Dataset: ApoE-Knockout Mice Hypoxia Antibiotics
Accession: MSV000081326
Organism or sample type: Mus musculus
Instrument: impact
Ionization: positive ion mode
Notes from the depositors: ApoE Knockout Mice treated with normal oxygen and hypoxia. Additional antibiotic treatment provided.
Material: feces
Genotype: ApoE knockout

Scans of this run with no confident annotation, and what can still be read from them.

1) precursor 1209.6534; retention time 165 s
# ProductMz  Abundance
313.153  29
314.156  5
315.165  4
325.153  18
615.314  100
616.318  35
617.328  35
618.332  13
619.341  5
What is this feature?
Ion formula probably C66H88N8NaO12+. The selected precursor is its M+2 isotope peak.

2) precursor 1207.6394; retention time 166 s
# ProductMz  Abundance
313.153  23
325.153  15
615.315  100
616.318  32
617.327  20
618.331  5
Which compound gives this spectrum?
The ion is C66H88N8NaO12+. Some main peaks are unassigned, so the spectrum may be mixed.

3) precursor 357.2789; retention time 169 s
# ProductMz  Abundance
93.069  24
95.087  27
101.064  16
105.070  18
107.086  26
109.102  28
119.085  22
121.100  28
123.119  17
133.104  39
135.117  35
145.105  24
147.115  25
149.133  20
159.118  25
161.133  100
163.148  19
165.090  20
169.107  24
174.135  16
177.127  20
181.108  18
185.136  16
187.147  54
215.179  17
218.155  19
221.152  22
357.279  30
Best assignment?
The ion is C24H37O2+. May be an in-source fragment.

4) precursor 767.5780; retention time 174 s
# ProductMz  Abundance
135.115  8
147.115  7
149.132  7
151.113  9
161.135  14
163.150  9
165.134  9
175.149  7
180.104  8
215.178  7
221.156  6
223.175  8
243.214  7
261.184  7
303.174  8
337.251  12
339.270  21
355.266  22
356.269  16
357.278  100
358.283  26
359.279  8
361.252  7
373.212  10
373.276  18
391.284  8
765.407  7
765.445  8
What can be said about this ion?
[M+H]+ of C48H78O7; a weak lead is CC(CCC(=O)OC1CCC2(C)C(C1)CC(O)C1C2CCC2(C)C(C(C)CCC(=O)O)CCC12)C1CCC2C3C(O)CC4CC(O)CCC4(C)C3CCC12C or something close to it. Class: Steroids and steroid derivatives. (p = 0.50).
Peaks:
  149.132 C11H17+
  151.113 C10H15O+
  175.149 C13H19+
  261.184 C17H25O2+
  303.174 C22H23O+
  337.251 C24H33O+
  339.270 C24H35O+
  355.266 C24H35O2+
  356.269 C24H36O2+•
  357.278 C24H37O2+
  359.279 C20H39O5+
  361.252 C26H33O+
  373.276 C24H37O3+
  391.284 C24H39O4+

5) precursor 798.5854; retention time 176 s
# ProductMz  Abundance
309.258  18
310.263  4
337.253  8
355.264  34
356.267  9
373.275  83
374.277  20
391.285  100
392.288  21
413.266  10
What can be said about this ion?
Ion formula probably C48H80NO8+. Another ion of the same compound would help confirm this. (p = 0.88).
Peaks:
  309.258 C23H33+
  337.253 C24H33O+
  355.264 C24H35O2+
  373.275 C24H37O3+
  391.285 C24H39O4+

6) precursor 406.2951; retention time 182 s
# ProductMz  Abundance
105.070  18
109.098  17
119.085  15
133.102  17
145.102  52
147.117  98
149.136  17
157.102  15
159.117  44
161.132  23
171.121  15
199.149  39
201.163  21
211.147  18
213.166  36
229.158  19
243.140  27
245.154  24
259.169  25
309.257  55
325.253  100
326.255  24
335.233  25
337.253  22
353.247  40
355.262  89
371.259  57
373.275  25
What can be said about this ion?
C24H40NO4+; most likely C24H36O4 as [M+NH4]+. No structure assigned. Class: Steroids and steroid derivatives. (p = 0.85).
Chance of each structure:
  0.49 3,12-Diketocholanic acid, CC(CCC(=O)O)C1CCC2C3CCC4CC(=O)CCC4(C)C3CC(=O)C12C as [M+NH4]+
  0.04 CC(CCC(N)=O)C1CCC2C3C(O)CC4CC(O)CCC4(C)C3CC(=O)C12C as [M+H]+
  0.03 7,12-Dioxo-5beta-cholan-24-oic acid, CC(CCC(=O)O)C1CCC2C3C(=O)CC4CCCCC4(C)C3CC(=O)C12C as [M+NH4]+
  0.44 something else
Peaks:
  105.070 C8H9+
  119.085 C9H11+
  133.102 C10H13+
  145.102 C11H13+
  147.117 C11H15+
  157.102 C12H13+
  159.117 C12H15+
  161.132 C12H17+
  199.149 C15H19+
  201.163 C15H21+
  213.166 C16H21+
  229.158 C16H21O+
  245.154 C16H21O2+
  259.169 C17H23O2+
  309.257 C23H33+ (CH7NO4 lost)
  325.253 C23H33O+ (CH7NO3 lost)
  353.247 C24H33O2+ (2 H2O + NH3 lost)
  371.259 C24H35O3+ (H2O + NH3 lost)

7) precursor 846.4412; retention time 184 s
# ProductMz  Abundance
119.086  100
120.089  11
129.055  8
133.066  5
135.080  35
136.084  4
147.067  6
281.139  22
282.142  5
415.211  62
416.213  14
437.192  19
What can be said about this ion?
Ion formula probably C48H64NO12+. Another ion of the same compound would help confirm this. (p = 0.69).
Peaks:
  119.086 C9H11+
  129.055 C6H9O3+
  133.066 C9H9O+
  135.080 C9H11O+
  281.139 C15H21O5+
  415.211 C24H31O6+
  437.192 C33H25O+

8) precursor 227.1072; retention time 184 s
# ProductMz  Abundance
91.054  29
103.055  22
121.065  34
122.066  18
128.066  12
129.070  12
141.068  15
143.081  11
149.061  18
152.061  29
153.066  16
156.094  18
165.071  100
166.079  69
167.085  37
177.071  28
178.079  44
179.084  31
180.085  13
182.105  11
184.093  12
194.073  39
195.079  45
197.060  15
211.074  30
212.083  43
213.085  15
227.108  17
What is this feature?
Tentatively Pinosylvin methyl ether, COc1cc(O)cc(C=Cc2ccccc2)c1 (C15H14O2, [M+H]+). Class: Stilbenes. (p = 0.61).
Chance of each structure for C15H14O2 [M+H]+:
  0.61 Pinosylvin methyl ether, COc1cc(O)cc(C=Cc2ccccc2)c1
  0.06 5-methoxy-2-[(E)-2-phenylethenyl]phenol, COc1ccc(C=Cc2ccccc2)c(O)c1
  0.33 something else
Peaks:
  91.054 C7H7+
  103.055 C8H7+
  121.065 C8H9O+
  129.070 C10H9+ (C5H6O2 lost)
  149.061 C9H9O2+ (C6H6 lost)
  152.061 C12H8+•
  156.094 C12H12+•
  165.071 C13H9+ (C2H6O2 lost)
  166.079 C13H10+•
  167.085 C13H11+ (C2H4O2 lost)
  177.071 C14H9+ (CH6O2 lost)
  178.079 C14H10+•
  194.073 C14H10O+•
  197.060 C13H9O2+ (C2H6 lost)
  211.074 C14H11O2+ (CH4 lost)
  212.083 C14H12O2+•
  227.108 C15H15O2+ precursor

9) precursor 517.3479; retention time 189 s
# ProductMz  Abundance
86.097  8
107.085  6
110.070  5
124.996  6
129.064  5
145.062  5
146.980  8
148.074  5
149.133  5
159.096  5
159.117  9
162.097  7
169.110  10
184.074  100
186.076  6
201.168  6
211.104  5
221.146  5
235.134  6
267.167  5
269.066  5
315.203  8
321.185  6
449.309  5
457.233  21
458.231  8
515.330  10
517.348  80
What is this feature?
Low-mass fragments fit 159.117 C12H15+, 149.133 C11H17+, 107.085 C8H11+, 86.097 C5H12N+.

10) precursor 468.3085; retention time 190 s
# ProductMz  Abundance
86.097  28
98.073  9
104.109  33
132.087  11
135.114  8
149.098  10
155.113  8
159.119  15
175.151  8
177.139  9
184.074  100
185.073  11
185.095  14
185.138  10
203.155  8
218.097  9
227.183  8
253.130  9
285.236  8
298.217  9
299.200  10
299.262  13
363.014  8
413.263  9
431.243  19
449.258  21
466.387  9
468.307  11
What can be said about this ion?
Ion formula probably C22H47NO7P+. Class: Glycerophospholipids. (p = 0.89).
Peaks:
  86.097 C5H12N+
  184.074 C5H15NO4P+
  299.200 C13H32O5P+
  299.262 C21H33N+•
  468.307 C22H47NO7P+ precursor

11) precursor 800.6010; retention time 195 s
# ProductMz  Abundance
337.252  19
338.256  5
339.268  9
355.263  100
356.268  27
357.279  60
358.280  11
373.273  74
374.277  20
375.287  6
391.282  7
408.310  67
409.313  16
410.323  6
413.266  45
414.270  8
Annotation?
Ion formula probably C48H82NO8+. (p = 0.62).
Peaks:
  337.252 C24H33O+
  339.268 C24H35O+
  355.263 C24H35O2+
  357.279 C24H37O2+
  373.273 C24H37O3+
  408.310 C24H42NO4+

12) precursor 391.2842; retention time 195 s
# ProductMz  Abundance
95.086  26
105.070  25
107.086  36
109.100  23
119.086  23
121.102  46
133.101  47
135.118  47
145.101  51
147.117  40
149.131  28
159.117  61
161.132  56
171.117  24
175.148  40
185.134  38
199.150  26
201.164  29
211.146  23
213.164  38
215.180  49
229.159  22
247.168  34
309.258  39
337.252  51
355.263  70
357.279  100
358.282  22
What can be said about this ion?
The ion is C24H39O4+. Class: Steroids and steroid derivatives. (p = 1.00).
Peaks:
  95.086 C7H11+
  105.070 C8H9+
  107.086 C8H11+
  109.100 C8H13+
  119.086 C9H11+
  121.102 C9H13+
  133.101 C10H13+
  135.118 C10H15+
  145.101 C11H13+
  147.117 C11H15+
  159.117 C12H15+
  161.132 C12H17+
  171.117 C13H15+
  175.148 C13H19+
  185.134 C14H17+
  201.164 C15H21+
  213.164 C16H21+
  215.180 C16H23+
  229.159 C16H21O+
  247.168 C16H23O2+
  309.258 C23H33+ (CH6O4 lost)
  337.252 C24H33O+ (3 H2O lost)
  355.263 C24H35O2+ (2 H2O lost)

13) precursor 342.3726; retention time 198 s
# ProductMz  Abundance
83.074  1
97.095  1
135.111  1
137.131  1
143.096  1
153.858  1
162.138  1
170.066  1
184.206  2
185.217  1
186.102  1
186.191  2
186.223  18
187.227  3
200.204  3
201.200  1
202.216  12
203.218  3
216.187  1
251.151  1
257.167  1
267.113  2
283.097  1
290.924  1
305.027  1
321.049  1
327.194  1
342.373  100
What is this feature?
Ion formula probably C22H48NO+. A better scan would help confirm this. (p = 0.85).
Peaks:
  184.206 C12H26N+
  186.223 C12H28N+
  202.216 C12H28NO+
  342.373 C22H48NO+ precursor

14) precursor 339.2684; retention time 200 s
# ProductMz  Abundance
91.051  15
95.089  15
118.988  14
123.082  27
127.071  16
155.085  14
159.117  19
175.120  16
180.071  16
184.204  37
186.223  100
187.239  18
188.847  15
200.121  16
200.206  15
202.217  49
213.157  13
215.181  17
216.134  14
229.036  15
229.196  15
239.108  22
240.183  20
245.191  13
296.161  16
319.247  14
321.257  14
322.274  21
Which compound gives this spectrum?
Low-mass fragments fit 159.117 C12H15+, 155.085 C12H11+.

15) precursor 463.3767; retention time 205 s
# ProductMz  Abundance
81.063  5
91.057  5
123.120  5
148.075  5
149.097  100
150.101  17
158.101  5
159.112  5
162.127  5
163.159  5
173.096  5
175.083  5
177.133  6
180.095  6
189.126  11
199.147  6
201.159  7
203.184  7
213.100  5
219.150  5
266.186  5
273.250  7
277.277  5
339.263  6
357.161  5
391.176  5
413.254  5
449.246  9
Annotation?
Ion formula probably C29H51O4+. (p = 0.80).
Chance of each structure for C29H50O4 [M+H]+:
  0.23 Alpha-Tocospiro A, CC(=O)C1(O)C(C)=C(C)C(=O)C12CCC(C)(CCCC(C)CCCC(C)CCCC(C)C)O2
  0.07 CC(=O)C12OC(C)(CCCC(C)CCCC(C)CCCC(C)C)CCC1(O)C(=O)C(C)=C2C
  0.05 CC1=C(C)C(=O)C2(CCC(C)(CCCC(C)CCCC(C)CCCC(C)C)O2)C(C)(O)C1=O
  0.65 something else
Peaks:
  149.097 C10H13O+
  173.096 C12H13O+
  189.126 C13H17O+

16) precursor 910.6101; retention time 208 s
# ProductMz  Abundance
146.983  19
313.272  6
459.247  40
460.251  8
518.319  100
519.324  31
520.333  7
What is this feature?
Ion formula probably C48H90NNaO11P+. Another ion of the same compound would help confirm this. (p = 0.71).
Peaks:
  146.983 C2H5NaO4P+
  313.272 C19H37O3+
  518.319 C24H50NNaO7P+

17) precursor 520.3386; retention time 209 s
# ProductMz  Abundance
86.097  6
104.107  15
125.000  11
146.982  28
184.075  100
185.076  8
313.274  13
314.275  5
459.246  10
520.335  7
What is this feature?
Tentatively the lipid LPC 18:2 (C26H50NO7P, [M+H]+). (p = 0.54).
Peaks:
  86.097 C5H12N+
  104.107 C5H14NO+
  125.000 C2H6O4P+
  313.274 C19H37O3+
  520.335 C26H51NO7P+ precursor

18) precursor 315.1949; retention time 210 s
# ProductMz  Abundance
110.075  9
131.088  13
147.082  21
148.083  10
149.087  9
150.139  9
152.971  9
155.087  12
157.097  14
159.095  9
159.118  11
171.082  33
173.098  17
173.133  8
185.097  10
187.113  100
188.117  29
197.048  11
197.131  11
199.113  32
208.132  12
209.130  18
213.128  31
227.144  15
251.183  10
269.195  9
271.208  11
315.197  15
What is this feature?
C20H27O3+; most likely C20H26O3 as [M+H]+. No structure assigned. (p = 0.76).
Chance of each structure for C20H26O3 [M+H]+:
  0.24 CC(C)c1ccc2c(c1)C(=O)CC1C(C)(C(=O)O)CCCC21C
  0.03 CC(C)c1ccc2c(c1)C(=O)CC1C(C)(C)CCCC21C(=O)O
  0.73 something else
Peaks:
  171.082 C12H11O+
  173.098 C12H13O+
  173.133 C13H17+
  185.097 C13H13O+
  187.113 C13H15O+
  197.131 C15H17+
  199.113 C14H15O+
  213.128 C15H17O+
  227.144 C16H19O+ (C4H8O2 lost)
  315.197 C20H27O3+ precursor

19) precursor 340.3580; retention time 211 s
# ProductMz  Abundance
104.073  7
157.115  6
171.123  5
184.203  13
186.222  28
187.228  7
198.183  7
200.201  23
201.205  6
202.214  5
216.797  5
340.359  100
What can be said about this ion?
Ion formula probably C22H46NO+. A better scan would help confirm this.
